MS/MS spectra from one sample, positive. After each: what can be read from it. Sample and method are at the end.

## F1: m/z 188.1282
55.0550/7 C4H7+ (C5H11NO3 lost),
67.0550/7 C5H7+ (C4H11NO3 lost),
69.0342/2,
69.0706/2,
71.0499/4,
79.0549/6 C6H7+ (C3H11NO3 lost),
81.0705/4,
83.0861/11 C6H11+ (C3H7NO3 lost),
86.0606/2,
93.0704/5 C7H9+ (C2H9NO3 lost),
97.1017/21 C7H13+ (C2H5NO3 lost),
106.9049/6,
107.0859/28 C8H11+ (CH7NO3 lost),
108.0892/3,
109.1016/10 C8H13+ (CH5NO3 lost),
111.0807/4,
121.9664/3,
124.1123/10 C8H14N+ (CH2O2 + H2O lost),
125.0963/35 C8H13O+ (CH5NO2 lost),
126.0997/4,
135.0806/26 C9H11O+ (2 H2O + NH3 lost),
136.0838/3,
142.1227/17 C8H16NO+ (CH2O2 lost),
147.0251/6,
147.9310/5,
152.1070/16 C9H14NO+ (2 H2O lost),
153.0910/23 C9H13O2+ (H2O + NH3 lost),
154.0943/3,
155.1065/4,
170.1176/100 C9H16NO2+ (H2O lost),
171.1016/5 C9H15O3+ (NH3 lost),
171.1210/11,
171.1380/2,
172.1332/2,
173.1172/5
What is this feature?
[M+H]+ of C9H17NO3; best candidate, uncertain: 9-amino-9-oxononanoic acid, NC(=O)CCCCCCCC(=O)O. Elutes at 2.4 min.
Candidates for C9H17NO3 [M+H]+, with the chance of each: 9-amino-9-oxononanoic acid, NC(=O)CCCCCCCC(=O)O (0.51) | 8-amino-7-oxononanoic acid, CC(N)C(=O)CCCCCC(=O)O (0.07) | 8-amino-2-methyl-8-oxooctanoic acid, CC(CCCCCC(N)=O)C(=O)O (0.05) | something else (0.37)

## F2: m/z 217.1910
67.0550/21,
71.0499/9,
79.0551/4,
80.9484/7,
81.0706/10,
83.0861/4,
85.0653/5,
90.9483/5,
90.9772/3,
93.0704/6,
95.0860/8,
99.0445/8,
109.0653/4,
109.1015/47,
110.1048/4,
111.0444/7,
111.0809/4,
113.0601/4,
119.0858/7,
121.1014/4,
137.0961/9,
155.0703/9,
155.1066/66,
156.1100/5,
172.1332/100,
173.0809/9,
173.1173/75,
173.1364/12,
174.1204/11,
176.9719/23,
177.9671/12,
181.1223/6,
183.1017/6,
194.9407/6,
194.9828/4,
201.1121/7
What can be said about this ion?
Best ion formula, uncertain: C11H25N2O2+. Another ion of the same compound would help confirm this. Much of the strong signal is not assigned to this ion. Elutes at 2.5 min.

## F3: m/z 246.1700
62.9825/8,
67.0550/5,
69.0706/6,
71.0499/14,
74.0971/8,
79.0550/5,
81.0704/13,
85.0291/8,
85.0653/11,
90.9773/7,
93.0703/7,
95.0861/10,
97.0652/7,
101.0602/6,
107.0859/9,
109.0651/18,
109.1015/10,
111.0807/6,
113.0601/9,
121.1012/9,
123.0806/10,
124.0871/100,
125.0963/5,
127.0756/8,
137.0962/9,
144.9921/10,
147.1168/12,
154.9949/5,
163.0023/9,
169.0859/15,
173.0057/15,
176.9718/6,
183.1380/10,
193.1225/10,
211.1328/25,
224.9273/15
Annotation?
Best ion formula, uncertain: C12H24NO4+. Elutes at 2.5 min.

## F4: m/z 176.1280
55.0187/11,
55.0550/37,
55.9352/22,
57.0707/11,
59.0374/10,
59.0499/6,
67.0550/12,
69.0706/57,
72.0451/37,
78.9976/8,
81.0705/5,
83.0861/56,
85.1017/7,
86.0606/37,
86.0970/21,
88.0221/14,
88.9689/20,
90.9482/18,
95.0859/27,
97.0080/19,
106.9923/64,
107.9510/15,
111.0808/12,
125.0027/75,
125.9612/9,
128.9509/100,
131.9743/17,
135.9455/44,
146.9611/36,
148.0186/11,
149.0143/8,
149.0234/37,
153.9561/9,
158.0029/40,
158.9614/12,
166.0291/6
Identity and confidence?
Best ion formula, uncertain: C8H18NO3+. Much of the strong signal is not assigned to this ion. Elutes at 2.5 min.

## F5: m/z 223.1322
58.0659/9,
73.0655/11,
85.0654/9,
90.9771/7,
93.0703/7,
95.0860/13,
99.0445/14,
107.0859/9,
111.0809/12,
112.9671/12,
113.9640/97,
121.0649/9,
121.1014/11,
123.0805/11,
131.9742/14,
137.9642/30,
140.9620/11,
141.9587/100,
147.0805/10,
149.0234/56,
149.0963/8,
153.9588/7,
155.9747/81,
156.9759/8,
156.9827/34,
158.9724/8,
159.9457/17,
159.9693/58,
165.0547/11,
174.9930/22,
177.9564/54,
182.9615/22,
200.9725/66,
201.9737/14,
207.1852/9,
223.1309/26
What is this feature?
Best ion formula, uncertain: C13H19O3+. This scan alone may not settle the call. Much of the strong signal is not assigned to this ion. Elutes at 2.3 min.

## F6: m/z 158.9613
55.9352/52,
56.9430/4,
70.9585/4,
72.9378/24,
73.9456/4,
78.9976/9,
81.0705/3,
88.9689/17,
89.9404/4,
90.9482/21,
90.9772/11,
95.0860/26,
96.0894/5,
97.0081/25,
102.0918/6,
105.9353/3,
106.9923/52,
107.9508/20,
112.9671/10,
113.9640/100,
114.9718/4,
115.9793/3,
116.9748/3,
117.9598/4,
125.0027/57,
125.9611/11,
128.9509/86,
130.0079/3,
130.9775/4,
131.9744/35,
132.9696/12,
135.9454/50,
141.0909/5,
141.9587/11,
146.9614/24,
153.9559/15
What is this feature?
Likely inorganic or metal-containing ion. Elutes at 2.5 min.

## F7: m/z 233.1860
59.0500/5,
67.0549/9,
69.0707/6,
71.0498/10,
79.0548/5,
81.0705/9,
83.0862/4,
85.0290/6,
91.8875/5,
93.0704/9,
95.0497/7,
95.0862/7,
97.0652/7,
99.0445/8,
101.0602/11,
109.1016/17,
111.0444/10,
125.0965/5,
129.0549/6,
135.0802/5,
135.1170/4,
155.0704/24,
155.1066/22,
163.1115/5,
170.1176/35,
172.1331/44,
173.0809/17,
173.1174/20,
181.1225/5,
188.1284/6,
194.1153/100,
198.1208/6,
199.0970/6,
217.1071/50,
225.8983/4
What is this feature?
Best ion formula, uncertain: C11H25N2O3+. Another ion of the same compound would help confirm this. Much of the strong signal is not assigned to this ion. Elutes at 2.4 min.

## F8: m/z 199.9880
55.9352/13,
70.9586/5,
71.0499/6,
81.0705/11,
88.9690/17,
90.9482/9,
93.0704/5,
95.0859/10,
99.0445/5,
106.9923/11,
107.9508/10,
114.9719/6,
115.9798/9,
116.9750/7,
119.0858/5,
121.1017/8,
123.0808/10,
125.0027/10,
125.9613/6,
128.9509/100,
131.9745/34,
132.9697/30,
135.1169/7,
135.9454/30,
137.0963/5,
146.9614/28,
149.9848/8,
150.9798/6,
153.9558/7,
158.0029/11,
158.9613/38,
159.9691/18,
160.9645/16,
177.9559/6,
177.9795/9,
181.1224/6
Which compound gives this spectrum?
Likely inorganic or metal-containing ion. Elutes at 2.5 min.

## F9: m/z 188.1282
55.0550/5 C4H7+ (C5H11NO3 lost),
67.0550/8 C5H7+ (C4H11NO3 lost),
69.0342/2,
69.0706/3,
71.0499/2,
79.0549/7 C6H7+ (C3H11NO3 lost),
81.0705/5 C6H9+ (C3H9NO3 lost),
83.0861/14 C6H11+ (C3H7NO3 lost),
93.0704/7 C7H9+ (C2H9NO3 lost),
97.1016/24 C7H13+ (C2H5NO3 lost),
100.1125/3,
106.9050/9,
107.0859/36 C8H11+ (CH7NO3 lost),
108.0892/3,
109.1016/8 C8H13+ (CH5NO3 lost),
111.0807/11 C7H11O+ (C2H7NO2 lost),
121.9664/2,
124.1123/12 C8H14N+ (CH2O2 + H2O lost),
125.0963/40 C8H13O+ (CH5NO2 lost),
126.0996/4,
135.0805/26 C9H11O+ (2 H2O + NH3 lost),
136.0838/3,
142.1227/21 C8H16NO+ (CH2O2 lost),
147.0252/5,
147.9311/7,
152.1070/17 C9H14NO+ (2 H2O lost),
153.0910/26 C9H13O2+ (H2O + NH3 lost),
154.0944/2,
155.1064/4,
170.1176/100 C9H16NO2+ (H2O lost),
171.1018/5 C9H15O3+ (NH3 lost),
171.1209/12,
172.1331/3,
173.1172/4
Best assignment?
[M+H]+ of C9H17NO3; best candidate, uncertain: 9-amino-9-oxononanoic acid, NC(=O)CCCCCCCC(=O)O. Elutes at 2.6 min.
Candidates for C9H17NO3 [M+H]+, with the chance of each: 9-amino-9-oxononanoic acid, NC(=O)CCCCCCCC(=O)O (0.51) | 8-amino-7-oxononanoic acid, CC(N)C(=O)CCCCCC(=O)O (0.07) | 8-amino-2-methyl-8-oxooctanoic acid, CC(CCCCCC(N)=O)C(=O)O (0.05) | something else (0.37)

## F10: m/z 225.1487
59.0499/15 C3H7O+ (C10H14O2 lost),
71.0498/25 C4H7O+ (C9H14O2 lost),
73.0654/49 C4H9O+ (C9H12O2 lost),
81.0704/32 C6H9+ (C7H12O3 lost),
84.9603/30,
85.0654/20 C5H9O+ (C8H12O2 lost),
90.9772/100,
93.0704/28 C7H9+ (C6H12O3 lost),
95.0496/17 C6H7O+ (C7H14O2 lost),
95.0861/25 C7H11+ (C6H10O3 lost),
97.0653/19 C6H9O+ (C7H12O2 lost),
99.0445/33 C5H7O2+ (C8H14O lost),
109.0650/21 C7H9O+ (C6H12O2 lost),
109.1016/13 C8H13+ (C5H8O3 lost),
111.0806/20 C7H11O+ (C6H10O2 lost),
113.0599/22 C6H9O2+ (C7H12O lost),
114.9566/18,
121.1014/21 C9H13+ (C4H8O3 lost),
123.0807/21 C8H11O+ (C5H10O2 lost),
127.0756/26 C7H11O2+ (C6H10O lost),
131.0858/20 C10H11+ (C3H10O3 lost),
133.1014/14 C10H13+ (C3H8O3 lost),
143.9969/14,
144.9920/24,
145.1014/15 C11H13+ (C2H8O3 lost),
147.1169/19 C11H15+ (C2H6O3 lost),
149.0961/23 C10H13O+ (C3H8O2 lost),
161.9695/35,
162.0072/28,
163.0025/24,
163.1116/21 C11H15O+ (C2H6O2 lost),
191.1066/35 C12H15O2+ (CH6O lost),
207.1379/22 C13H19O2+ (H2O lost),
207.1858/16,
209.1171/16 C12H17O3+ (CH4 lost),
225.1479/22 C13H21O3+ precursor
Annotation?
Composition C13H21O3+; not identified further. Elutes at 2.5 min.

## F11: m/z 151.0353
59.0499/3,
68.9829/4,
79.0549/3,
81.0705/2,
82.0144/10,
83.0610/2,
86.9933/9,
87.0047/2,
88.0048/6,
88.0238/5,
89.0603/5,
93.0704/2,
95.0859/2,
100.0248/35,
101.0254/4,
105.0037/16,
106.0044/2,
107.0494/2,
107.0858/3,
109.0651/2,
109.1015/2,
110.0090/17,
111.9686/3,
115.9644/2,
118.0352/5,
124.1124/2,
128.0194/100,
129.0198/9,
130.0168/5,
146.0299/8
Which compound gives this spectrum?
Reads as magnesium adduct ion (MgC5H7N2O2+). Elutes at 2.4 min.

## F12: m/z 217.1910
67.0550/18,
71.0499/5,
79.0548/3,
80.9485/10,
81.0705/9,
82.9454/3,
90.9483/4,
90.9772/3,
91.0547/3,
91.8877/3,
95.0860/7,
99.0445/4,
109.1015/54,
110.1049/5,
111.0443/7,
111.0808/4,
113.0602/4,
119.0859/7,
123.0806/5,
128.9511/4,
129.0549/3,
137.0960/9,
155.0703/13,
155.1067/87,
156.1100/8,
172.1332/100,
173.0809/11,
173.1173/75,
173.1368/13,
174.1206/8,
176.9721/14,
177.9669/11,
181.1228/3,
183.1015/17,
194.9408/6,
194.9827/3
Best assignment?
Best ion formula, uncertain: C11H25N2O2+. Another ion of the same compound would help confirm this. Much of the strong signal is not assigned to this ion. Elutes at 2.4 min.

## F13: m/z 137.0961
55.0186/8 C3H3O+ (C6H10 lost),
55.9352/42,
56.9656/46,
57.0342/6 C3H5O+ (C6H8 lost),
67.0549/41 C5H7+ (C4H6O lost),
69.0342/10 C4H5O+ (C5H8 lost),
69.0456/8,
69.0706/7 C5H9+ (C4H4O lost),
70.9586/8,
72.9378/21,
79.0218/14,
79.0549/13 C6H7+ (C3H6O lost),
81.0705/65 C6H9+ (C3H4O lost),
88.9690/16,
90.9483/9,
91.0547/39 C7H7+ (C2H6O lost),
92.0580/9,
93.0704/45 C7H9+ (C2H4O lost),
95.0497/18 C6H7O+ (C3H6 lost),
95.0860/68 C7H11+ (C2H2O lost),
96.0896/9,
97.0652/13 C6H9O+ (C3H4 lost),
109.0652/11 C7H9O+ (C2H4 lost),
109.1016/24 C8H13+ (CO lost),
110.0603/18,
113.9639/39,
114.9715/11,
115.9705/8,
116.9724/8,
119.0858/27 C9H11+ (H2O lost),
120.0447/19,
121.0287/16,
121.0400/10,
128.9508/91,
131.9744/10,
137.0962/100 C9H13O+ precursor
Annotation?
Composition C9H13O+; not identified further. Elutes at 2.3 min.

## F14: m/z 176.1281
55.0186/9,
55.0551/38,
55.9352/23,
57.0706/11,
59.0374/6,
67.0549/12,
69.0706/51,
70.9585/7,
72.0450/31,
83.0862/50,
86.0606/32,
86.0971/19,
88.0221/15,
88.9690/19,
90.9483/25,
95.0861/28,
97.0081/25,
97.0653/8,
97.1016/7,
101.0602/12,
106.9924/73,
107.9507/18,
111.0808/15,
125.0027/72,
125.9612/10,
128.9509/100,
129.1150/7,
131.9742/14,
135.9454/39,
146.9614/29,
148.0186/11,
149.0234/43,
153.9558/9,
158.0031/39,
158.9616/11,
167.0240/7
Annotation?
Best ion formula, uncertain: C8H18NO3+. Much of the strong signal is not assigned to this ion. Elutes at 2.3 min.

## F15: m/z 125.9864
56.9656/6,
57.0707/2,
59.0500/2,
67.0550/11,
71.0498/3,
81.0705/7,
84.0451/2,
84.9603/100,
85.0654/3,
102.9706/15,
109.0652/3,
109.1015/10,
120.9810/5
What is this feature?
Reads as calcium adduct ion (CaC3H4NO2+). Elutes at 2.4 min.

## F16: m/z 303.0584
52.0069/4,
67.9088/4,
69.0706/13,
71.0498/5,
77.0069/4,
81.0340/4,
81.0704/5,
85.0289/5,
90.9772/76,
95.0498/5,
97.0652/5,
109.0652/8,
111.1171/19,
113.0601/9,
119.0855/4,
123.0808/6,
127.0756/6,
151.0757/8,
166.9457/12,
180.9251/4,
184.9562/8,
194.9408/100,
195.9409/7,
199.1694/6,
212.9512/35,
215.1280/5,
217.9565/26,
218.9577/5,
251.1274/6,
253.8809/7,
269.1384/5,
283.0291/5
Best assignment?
By mass alone: 123.0808 C8H11O+, 113.0601 C6H9O2+, 109.0652 C7H9O+, 97.0652 C6H9O+, 85.0289 C4H5O2+. Formula: undetermined. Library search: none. Elutes at 2.6 min.

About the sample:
Instrument: Q Exactive
Study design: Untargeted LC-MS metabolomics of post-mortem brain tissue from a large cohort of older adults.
Sample metadata: run type: blank
Data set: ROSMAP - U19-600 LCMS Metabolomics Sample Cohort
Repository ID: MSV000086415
